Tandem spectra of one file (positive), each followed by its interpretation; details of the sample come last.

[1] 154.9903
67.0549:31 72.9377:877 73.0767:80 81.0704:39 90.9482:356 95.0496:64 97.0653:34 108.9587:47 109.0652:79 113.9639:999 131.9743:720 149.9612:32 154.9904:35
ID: Likely inorganic or metal-containing ion. Observed at 1.9 min.

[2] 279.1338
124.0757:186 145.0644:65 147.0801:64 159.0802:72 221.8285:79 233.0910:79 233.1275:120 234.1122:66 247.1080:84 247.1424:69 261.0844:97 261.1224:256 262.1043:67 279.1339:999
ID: Composition C14H19N2O4+; not identified further. This scan alone may not settle the call. Observed at 1.9 min.

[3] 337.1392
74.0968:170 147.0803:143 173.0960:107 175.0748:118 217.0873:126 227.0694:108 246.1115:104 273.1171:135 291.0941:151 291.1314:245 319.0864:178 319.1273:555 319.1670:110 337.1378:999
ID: Fragments with one fitting formula: 74.0968 C4H12N+. Observed at 2.0 min.

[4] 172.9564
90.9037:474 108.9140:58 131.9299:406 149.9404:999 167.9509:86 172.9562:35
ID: Likely inorganic or metal-containing ion. Observed at 2.0 min.

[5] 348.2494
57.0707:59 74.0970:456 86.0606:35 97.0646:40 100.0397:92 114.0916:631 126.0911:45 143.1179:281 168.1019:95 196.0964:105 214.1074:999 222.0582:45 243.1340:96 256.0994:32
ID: Best ion formula, uncertain: C16H34N3O5+. Another ion of the same compound would help confirm this. Observed at 2.0 min.
Peak assignments: 168.1019 C9H14NO2+ (loss of C7H20N2O3); 143.1179 C7H15N2O+; 126.0911 C7H12NO+; 114.0916 C6H12NO+; 100.0397 C4H6NO2+; 74.0970 C4H12N+; 57.0707 C4H9+

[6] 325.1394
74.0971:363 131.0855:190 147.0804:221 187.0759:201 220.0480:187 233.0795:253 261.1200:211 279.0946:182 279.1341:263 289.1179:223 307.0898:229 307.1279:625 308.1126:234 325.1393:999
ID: Composition C15H21N2O6+; not identified further. This scan alone may not settle the call. Observed at 2.0 min.
Peak assignments: 325.1393 precursor; 279.1341 C14H19N2O4+ (loss of CH2O2); 220.0480 C10H8N2O4+•; 187.0759 C12H11O2+ (loss of C3H10N2O4); 147.0804 C10H11O+ (loss of C5H10N2O5); 131.0855 C10H11+ (loss of C5H10N2O6); 74.0971 C4H12N+

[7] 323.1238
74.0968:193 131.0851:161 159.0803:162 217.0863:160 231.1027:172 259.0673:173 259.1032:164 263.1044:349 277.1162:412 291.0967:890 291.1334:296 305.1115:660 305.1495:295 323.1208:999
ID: Precursor loses C2H4O2 to 263.1044. Fragments with one fitting formula: 74.0968 C4H12N+. Observed at 2.0 min.

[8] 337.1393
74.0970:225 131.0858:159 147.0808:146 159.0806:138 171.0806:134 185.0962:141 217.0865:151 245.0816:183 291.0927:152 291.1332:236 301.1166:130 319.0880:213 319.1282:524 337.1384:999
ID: Best ion formula, uncertain: C16H21N2O6+. This scan alone may not settle the call. Observed at 2.1 min.
Peak assignments: 337.1384 precursor; 245.0816 C14H13O4+ (loss of C2H8N2O2); 217.0865 C13H13O3+ (loss of C3H8N2O3); 185.0962 C13H13O+ (loss of C3H8N2O5); 171.0806 C12H11O+ (loss of C4H10N2O5); 159.0806 C11H11O+ (loss of C5H10N2O5); 147.0808 C10H11O+ (loss of C6H10N2O5); 131.0858 C10H11+; 74.0970 C4H12N+

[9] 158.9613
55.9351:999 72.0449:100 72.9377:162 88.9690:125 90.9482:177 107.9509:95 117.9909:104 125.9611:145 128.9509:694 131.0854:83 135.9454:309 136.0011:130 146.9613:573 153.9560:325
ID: Likely inorganic or metal-containing ion. Observed at 2.1 min.

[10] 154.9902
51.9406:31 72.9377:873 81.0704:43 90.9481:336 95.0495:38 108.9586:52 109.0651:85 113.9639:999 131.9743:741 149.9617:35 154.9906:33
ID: Likely inorganic or metal-containing ion. Observed at 2.1 min.

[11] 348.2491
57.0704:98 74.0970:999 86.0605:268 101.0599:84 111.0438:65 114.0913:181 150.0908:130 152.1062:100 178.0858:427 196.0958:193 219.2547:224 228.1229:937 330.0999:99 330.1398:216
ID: Best ion formula, uncertain: C16H34N3O5+. Another ion of the same compound would help confirm this. Observed at 2.1 min.
Peak assignments: 178.0858 C10H12NO2+ (loss of C6H22N2O3); 150.0908 C9H12NO+ (loss of C7H22N2O4); 114.0913 C6H12NO+; 111.0438 C6H7O2+; 101.0599 C5H9O2+; 86.0605 C4H8NO+; 74.0970 C4H12N+; 57.0704 C4H9+

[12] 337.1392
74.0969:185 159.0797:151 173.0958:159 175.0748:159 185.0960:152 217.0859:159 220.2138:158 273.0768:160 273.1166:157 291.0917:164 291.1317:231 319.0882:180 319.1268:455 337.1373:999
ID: Fragments with one fitting formula: 74.0969 C4H12N+. Observed at 2.1 min.

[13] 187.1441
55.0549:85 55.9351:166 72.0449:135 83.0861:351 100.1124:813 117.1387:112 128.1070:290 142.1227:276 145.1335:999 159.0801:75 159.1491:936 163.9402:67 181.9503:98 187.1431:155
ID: [M+H]+ of C9H18N2O2; best candidate, uncertain: N-(6-formamidohexyl)acetamide, CC(=O)NCCCCCCNC=O. Observed at 2.2 min.
Peak assignments: 187.1431 precursor; 159.1491 C8H19N2O+ (loss of CO); 145.1335 C7H17N2O+ (loss of C2H2O); 142.1227 C8H16NO+ (loss of CH3NO); 128.1070 C7H14NO+ (loss of C2H5NO); 117.1387 C6H17N2+ (loss of C3H2O2); 100.1124 C6H14N+ (loss of C3H5NO2); 83.0861 C6H11+ (loss of C3H8N2O2); 72.0449 C3H6NO+ (loss of C6H13NO); 55.0549 C4H7+ (loss of C5H12N2O2)
Possible structures for C9H18N2O2 [M+H]+ (probability): N-(6-formamidohexyl)acetamide, CC(=O)NCCCCCCNC=O, p=0.62; not listed, p=0.38

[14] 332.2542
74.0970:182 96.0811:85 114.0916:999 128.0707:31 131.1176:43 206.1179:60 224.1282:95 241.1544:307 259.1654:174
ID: Best ion formula, uncertain: C16H34N3O4+. Observed at 2.2 min.
Peak assignments: 259.1654 C12H23N2O4+ (loss of C4H11N); 131.1176 C6H15N2O+; 114.0916 C6H12NO+; 96.0811 C6H10N+; 74.0970 C4H12N+

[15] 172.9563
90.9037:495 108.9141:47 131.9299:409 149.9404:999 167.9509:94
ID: Likely inorganic or metal-containing ion. Observed at 2.2 min.

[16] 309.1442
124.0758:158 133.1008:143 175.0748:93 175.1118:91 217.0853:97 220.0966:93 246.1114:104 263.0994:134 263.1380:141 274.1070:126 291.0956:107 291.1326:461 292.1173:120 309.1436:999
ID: Composition C15H21N2O5+; not identified further. This scan alone may not settle the call. Observed at 2.2 min.

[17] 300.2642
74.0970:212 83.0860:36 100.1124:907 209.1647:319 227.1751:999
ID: Fragments with one fitting formula: 100.1124 C6H14N+, 74.0970 C4H12N+. Observed at 2.2 min.

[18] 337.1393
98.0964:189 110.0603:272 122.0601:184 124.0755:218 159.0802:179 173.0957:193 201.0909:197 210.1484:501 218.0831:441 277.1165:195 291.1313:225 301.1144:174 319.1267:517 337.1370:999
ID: Fragments with one fitting formula: 122.0601 C7H8NO+, 110.0603 C6H8NO+, 98.0964 C6H12N+. Observed at 2.3 min.

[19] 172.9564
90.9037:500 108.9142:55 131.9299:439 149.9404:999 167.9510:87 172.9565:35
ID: Likely inorganic or metal-containing ion. Observed at 2.3 min.

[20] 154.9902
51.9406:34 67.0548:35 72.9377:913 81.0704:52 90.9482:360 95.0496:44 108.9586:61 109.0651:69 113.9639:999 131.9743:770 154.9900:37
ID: Likely inorganic or metal-containing ion. Observed at 2.3 min.

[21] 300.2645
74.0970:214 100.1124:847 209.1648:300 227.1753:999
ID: Fragments with one fitting formula: 100.1124 C6H14N+, 74.0970 C4H12N+. Observed at 2.3 min.

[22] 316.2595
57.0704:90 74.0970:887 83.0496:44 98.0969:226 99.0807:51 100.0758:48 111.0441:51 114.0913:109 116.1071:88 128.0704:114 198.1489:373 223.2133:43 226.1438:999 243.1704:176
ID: Best ion formula, uncertain: C16H34N3O3+. Another ion of the same compound would help confirm this. Observed at 2.3 min.
Peak assignments: 243.1704 C12H23N2O3+ (loss of C4H11N); 198.1489 C11H20NO2+ (loss of C5H14N2O); 128.0704 C6H10NO2+ (loss of C10H24N2O); 116.1071 C6H14NO+; 114.0913 C6H12NO+; 111.0441 C6H7O2+; 100.0758 C5H10NO+; 99.0807 C6H11O+; 98.0969 C6H12N+; 83.0496 C5H7O+; 74.0970 C4H12N+; 57.0704 C4H9+

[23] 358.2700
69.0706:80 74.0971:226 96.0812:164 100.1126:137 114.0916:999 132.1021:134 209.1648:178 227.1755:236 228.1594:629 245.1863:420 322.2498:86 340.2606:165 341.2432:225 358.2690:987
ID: [M+H]+ of C18H35N3O4; best candidate, uncertain: 6-[6-(6-aminohexanoylamino)hexanoylamino]hexanoic acid, NCCCCCC(=O)NCCCCCC(=O)NCCCCCC(=O)O. Observed at 2.3 min.
Peak assignments: 358.2690 precursor; 340.2606 C18H34N3O3+ (loss of H2O); 322.2498 C18H32N3O2+ (loss of 2 H2O); 245.1863 C12H25N2O3+ (loss of C6H11NO); 228.1594 C12H22NO3+ (loss of C6H14N2O); 227.1755 C12H23N2O2+ (loss of C6H13NO2); 209.1648 C12H21N2O+ (loss of C6H15NO3); 132.1021 C6H14NO2+; 114.0916 C6H12NO+; 100.1126 C6H14N+; 96.0812 C6H10N+; 74.0971 C4H12N+; 69.0706 C5H9+
Possible structures for C18H35N3O4 [M+H]+ (probability): 6-[6-(6-aminohexanoylamino)hexanoylamino]hexanoic acid, NCCCCCC(=O)NCCCCCC(=O)NCCCCCC(=O)O, p=0.70; not listed, p=0.30

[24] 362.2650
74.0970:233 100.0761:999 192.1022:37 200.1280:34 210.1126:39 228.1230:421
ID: Best ion formula, uncertain: C17H36N3O5+. Another ion of the same compound would help confirm this. Observed at 2.3 min.
Peak assignments: 100.0761 C5H10NO+; 74.0970 C4H12N+

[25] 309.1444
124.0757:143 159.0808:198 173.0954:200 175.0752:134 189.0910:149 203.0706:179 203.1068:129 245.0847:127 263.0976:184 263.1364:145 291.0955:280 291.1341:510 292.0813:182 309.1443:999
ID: Best ion formula, uncertain: C15H21N2O5+. Observed at 2.4 min.
Peak assignments: 309.1443 precursor; 291.1341 C15H19N2O4+ (loss of H2O); 203.1068 C13H15O2+ (loss of C2H6N2O3); 203.0706 C12H11O3+ (loss of C3H10N2O2); 189.0910 C12H13O2+ (loss of C3H8N2O3); 175.0752 C11H11O2+ (loss of C4H10N2O3); 159.0808 C11H11O+ (loss of C4H10N2O4); 124.0757 C7H10NO+ (loss of C8H11NO4)

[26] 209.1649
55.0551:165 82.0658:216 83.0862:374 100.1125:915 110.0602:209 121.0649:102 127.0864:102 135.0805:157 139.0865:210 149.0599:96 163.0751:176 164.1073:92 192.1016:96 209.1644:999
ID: Composition C12H21N2O+; not identified further. This scan alone may not settle the call. Observed at 2.4 min.
Peak assignments: 209.1644 precursor; 164.1073 C10H14NO+ (loss of C2H7N); 139.0865 C7H11N2O+ (loss of C5H10); 135.0805 C9H11O+ (loss of C3H10N2); 127.0864 C6H11N2O+ (loss of C6H10); 121.0649 C8H9O+ (loss of C4H12N2); 110.0602 C6H8NO+ (loss of C6H13N); 100.1125 C6H14N+ (loss of C6H7NO); 83.0862 C6H11+ (loss of C6H10N2O); 82.0658 C5H8N+ (loss of C7H13NO); 55.0551 C4H7+ (loss of C8H14N2O)

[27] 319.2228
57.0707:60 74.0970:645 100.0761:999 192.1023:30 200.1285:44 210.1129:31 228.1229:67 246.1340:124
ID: Candidate ion formulas, none certain: C15H31N2O5+ (score 0.66, explains 62%). Top candidate: [M+H]+ of C15H30N2O5. If C15H31N2O5+: fragment formulas: 246.1340 C11H20NO5+, 200.1285 C10H18NO3+, 100.0761 C5H10NO+, 74.0970 C4H12N+, 57.0707 C4H9+. Observed at 2.4 min.

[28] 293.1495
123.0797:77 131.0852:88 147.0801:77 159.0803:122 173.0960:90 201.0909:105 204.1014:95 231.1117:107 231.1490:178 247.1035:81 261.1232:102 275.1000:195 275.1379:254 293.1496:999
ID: Best ion formula, uncertain: C15H21N2O4+. Observed at 2.4 min.
Peak assignments: 293.1496 precursor; 261.1232 C14H17N2O3+ (loss of CH4O); 231.1490 C14H19N2O+ (loss of CH2O3); 201.0909 C13H13O2+ (loss of C2H8N2O2); 173.0960 C12H13O+ (loss of C3H8N2O3); 159.0803 C11H11O+ (loss of C4H10N2O3); 147.0801 C10H11O+ (loss of C5H10N2O3); 131.0852 C10H11+ (loss of C5H10N2O4)

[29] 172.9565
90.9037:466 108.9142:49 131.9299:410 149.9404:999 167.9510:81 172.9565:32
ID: Likely inorganic or metal-containing ion. Observed at 2.4 min.

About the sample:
Source given for the study: environmental samples
MS platform: Q Exactive
Material: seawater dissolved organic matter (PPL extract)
Method: LC-MS/MS positive mode, Q Exactive
Setting: shipboard incubation experiment
Project: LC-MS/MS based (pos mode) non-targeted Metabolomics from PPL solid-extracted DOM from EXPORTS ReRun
Keywords: dom, EXPORTS, Marine Metabolomics
Repository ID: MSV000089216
